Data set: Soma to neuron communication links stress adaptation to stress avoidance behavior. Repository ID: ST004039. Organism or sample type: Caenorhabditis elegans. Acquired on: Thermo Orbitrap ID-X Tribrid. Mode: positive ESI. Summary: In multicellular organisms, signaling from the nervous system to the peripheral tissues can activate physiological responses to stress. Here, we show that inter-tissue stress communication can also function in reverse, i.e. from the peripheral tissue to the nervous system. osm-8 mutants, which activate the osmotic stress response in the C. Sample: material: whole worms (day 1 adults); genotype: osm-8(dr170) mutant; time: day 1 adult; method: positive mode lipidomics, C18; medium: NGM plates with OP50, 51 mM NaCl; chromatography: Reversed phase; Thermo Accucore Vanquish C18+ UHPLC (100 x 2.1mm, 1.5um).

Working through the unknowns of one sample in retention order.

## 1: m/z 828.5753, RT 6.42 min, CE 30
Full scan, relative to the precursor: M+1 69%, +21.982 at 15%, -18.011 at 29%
184.0520 = 3
184.0733 = 100 C5H15NO4P+
185.0764 = 2
390.8770 = 2
621.3704 = 2
636.5734 = 2
ID: Best ion formula, uncertain: C45H83NO10P+. This scan alone may not settle the call. (p = 0.71)

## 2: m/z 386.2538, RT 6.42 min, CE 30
88.1117 = 100
97.0650 = 29 C6H9O+
102.1271 = 20
109.0645 = 29 C7H9O+
210.7730 = 21
305.9066 = 20
315.8188 = 17
ID: The ion is C20H36NO6+. This scan alone may not settle the call. (p = 0.95) The spectrum may be mixed.

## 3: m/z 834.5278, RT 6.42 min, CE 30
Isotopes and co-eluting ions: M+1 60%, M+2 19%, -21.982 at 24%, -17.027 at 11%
116.3350 = 5
169.3930 = 7
177.2840 = 6
184.0732 = 100 C5H15NO4P+
185.0761 = 10
405.4180 = 6
ID: Probably PC 38:8;O2, C46H76NO10P, as [M+H]+. (p = 0.72)

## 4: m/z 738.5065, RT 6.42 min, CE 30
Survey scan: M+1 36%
84.0579 = 2
134.1616 = 2
184.0517 = 2
184.0732 = 100 C5H15NO4P+
194.9720 = 2
738.5066 = 3 precursor
ID: Best ion formula, uncertain: C41H73NO8P+. Likely class: Glycerophospholipids. (p = 0.85)

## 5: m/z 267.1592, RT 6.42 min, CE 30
123.0805 = 79 C8H11O+
123.5204 = 66
169.0858 = 100 C9H13O3+ loss of C6H10O
ID: The ion is C15H23O4+. (p = 0.99) The spectrum may be mixed.

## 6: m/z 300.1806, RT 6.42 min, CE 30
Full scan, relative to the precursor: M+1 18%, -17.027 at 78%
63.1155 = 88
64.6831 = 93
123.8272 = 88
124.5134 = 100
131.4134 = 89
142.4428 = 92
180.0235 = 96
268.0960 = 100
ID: Best ion formula, uncertain: C15H26NO5+. This scan alone may not settle the call. Some main peaks are unassigned, so the spectrum may be mixed.

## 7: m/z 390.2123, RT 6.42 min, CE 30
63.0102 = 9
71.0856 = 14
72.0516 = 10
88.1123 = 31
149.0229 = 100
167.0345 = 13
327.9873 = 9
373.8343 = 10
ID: Small ions: 88.1123 C5H14N+, 71.0856 C5H11+. The spectrum may be mixed.

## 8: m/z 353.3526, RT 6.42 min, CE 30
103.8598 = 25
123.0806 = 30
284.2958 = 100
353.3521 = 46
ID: Best ion formula, uncertain: C22H45N2O+. The spectrum may be mixed.

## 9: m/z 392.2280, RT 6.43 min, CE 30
57.0699 = 11 C4H9+
71.0854 = 13 C5H11+
72.0891 = 6
88.1118 = 19 C5H14N+
97.0645 = 8 C6H9O+
99.0439 = 7 C5H7O2+
101.0601 = 4
113.0600 = 4 C6H9O2+
149.0233 = 100 C8H5O3+
150.0267 = 35
167.0346 = 10 C8H7O4+
168.0371 = 5
245.1317 = 4
ID: Best ion formula, uncertain: C18H34NO8+. This ion alone may not settle the call. (p = 0.75) The spectrum may be mixed.

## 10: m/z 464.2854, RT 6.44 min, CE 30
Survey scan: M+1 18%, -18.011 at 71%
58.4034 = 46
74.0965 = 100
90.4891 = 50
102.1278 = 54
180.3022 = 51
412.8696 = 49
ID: Best ion formula, uncertain: C22H42NO9+. This ion alone may not settle the call. Some main peaks are unassigned, so the spectrum may be mixed.

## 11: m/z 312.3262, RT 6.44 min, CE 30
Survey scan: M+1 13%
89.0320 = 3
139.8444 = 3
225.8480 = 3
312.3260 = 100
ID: Best ion formula, uncertain: C20H42NO+. This scan alone may not settle the call.

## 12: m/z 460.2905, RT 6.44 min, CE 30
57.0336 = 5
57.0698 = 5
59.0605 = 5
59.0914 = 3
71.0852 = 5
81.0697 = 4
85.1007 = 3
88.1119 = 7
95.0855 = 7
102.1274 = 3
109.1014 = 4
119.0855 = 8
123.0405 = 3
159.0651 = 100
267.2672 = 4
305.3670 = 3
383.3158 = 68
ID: Small ions: 159.0651 C7H11O4+, 119.0855 C9H11+, 95.0855 C7H11+, 88.1119 C5H14N+, 57.0336 C3H5O+. The spectrum may be mixed.

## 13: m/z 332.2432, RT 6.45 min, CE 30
88.1121 = 100 C5H14N+
95.0118 = 26 C5H3O2+
97.0646 = 42 C6H9O+
169.0863 = 42 C9H13O3+
213.0700 = 28
ID: Best ion formula, uncertain: C17H34NO5+. (p = 0.86) The spectrum may be mixed.

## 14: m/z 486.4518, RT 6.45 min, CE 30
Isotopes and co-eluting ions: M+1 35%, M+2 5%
79.9092 = 2
88.0755 = 44 C4H10NO+
88.1119 = 7 C5H14N+
106.0861 = 10 C4H12NO2+
283.2621 = 19 C18H35O2+
344.2612 = 3
344.2728 = 2
344.3156 = 100 C20H42NO3+
345.3187 = 6
375.2097 = 12
429.3903 = 2
431.2725 = 4
ID: Best ion formula, uncertain: C29H60NO4+. (p = 0.51)

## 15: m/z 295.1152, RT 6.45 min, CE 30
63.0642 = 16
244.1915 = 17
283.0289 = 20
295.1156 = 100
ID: The ion is C13H20NaO6+. This ion alone may not settle the call. The spectrum may be mixed.

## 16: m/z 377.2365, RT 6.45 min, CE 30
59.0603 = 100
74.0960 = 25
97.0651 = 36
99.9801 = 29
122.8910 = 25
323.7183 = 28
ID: Best ion formula, uncertain: C18H34NO7+. What was isolated is the M+1 isotope of that ion. The spectrum may be mixed.

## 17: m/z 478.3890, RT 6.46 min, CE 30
56.8999 = 10
59.0603 = 12
60.0806 = 12 C3H10N+
77.9866 = 11
81.9015 = 10
88.1120 = 100 C5H14N+
92.0335 = 10 C2H6NO3+
101.0590 = 11 C5H9O2+
ID: Best ion formula, uncertain: C29H52NO4+. Likely class: Steroids and steroid derivatives. (p = 0.82) The spectrum may be mixed.

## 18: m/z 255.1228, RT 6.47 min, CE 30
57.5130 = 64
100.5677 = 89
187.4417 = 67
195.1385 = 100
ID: Best ion formula, uncertain: C13H19O5+. This ion alone may not settle the call. Some main peaks are unassigned, so the spectrum may be mixed. The spectrum may be mixed.

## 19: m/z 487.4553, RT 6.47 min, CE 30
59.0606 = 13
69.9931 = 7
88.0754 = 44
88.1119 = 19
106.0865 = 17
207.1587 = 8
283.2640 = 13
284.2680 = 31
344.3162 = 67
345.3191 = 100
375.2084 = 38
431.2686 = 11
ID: Best ion formula, uncertain: C29H60NO4+. What was isolated is the M+1 isotope of that ion. The spectrum may be mixed.

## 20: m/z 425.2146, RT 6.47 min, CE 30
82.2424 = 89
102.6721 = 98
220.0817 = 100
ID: Best ion formula, uncertain: C20H34NaO8+. This ion alone may not settle the call. Some main peaks are unassigned, so the spectrum may be mixed. The spectrum may be mixed.

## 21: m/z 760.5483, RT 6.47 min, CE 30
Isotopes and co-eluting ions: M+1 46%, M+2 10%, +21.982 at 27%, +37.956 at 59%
82.0020 = 3
101.1337 = 3
102.0914 = 11 C5H12NO+
184.0732 = 100 C5H15NO4P+
577.4211 = 4
602.9421 = 4
760.5493 = 6 precursor
ID: Likely formula C41H78NO9P ([M+H]+, ion C41H79NO9P+). Likely class: Glycerophospholipids. (p = 0.86)

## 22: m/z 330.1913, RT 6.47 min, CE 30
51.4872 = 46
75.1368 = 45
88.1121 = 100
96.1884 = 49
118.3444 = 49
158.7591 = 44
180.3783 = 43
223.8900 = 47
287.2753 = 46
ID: Best ion formula, uncertain: C16H28NO6+. This scan alone may not settle the call. Some main peaks are unassigned, so the spectrum may be mixed. The spectrum may be mixed.
